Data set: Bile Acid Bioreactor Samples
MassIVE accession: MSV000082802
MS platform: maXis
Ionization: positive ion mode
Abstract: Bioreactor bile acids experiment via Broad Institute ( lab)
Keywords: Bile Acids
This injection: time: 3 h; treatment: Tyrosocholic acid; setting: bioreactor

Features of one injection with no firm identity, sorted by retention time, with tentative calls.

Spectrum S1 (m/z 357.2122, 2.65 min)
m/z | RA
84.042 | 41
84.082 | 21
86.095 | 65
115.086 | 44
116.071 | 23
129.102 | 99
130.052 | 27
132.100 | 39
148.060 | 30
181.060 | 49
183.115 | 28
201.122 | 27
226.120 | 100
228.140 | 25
Ion formula probably C16H29N4O5+.
Peaks: 84.082 C5H10N+; 86.095 C5H12N+; 115.086 C5H11N2O+; 116.071 C5H10NO2+; 129.102 C6H13N2O+; 148.060 C5H10NO4+; 181.060 C8H9N2O3+; 201.122 C9H17N2O3+; 226.120 C10H16N3O3+; 228.140 C15H18NO+

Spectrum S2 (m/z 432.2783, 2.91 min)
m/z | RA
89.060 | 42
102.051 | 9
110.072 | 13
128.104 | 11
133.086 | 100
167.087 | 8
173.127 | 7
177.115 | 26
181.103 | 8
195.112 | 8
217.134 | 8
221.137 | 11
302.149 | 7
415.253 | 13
Ion formula probably C18H42NO10+. This ion alone may not settle the call.
Peaks: 89.060 C4H9O2+; 133.086 C6H13O3+; 181.103 C14H13+; 221.137 C10H21O5+; 415.253 C18H39O10+ (NH3 lost)

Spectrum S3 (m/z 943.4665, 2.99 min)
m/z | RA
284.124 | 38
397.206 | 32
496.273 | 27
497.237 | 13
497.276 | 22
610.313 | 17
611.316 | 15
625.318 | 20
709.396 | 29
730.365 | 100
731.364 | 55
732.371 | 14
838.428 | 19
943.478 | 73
Ion formula probably C40H72N8NaO12S2+. This ion alone may not settle the call.
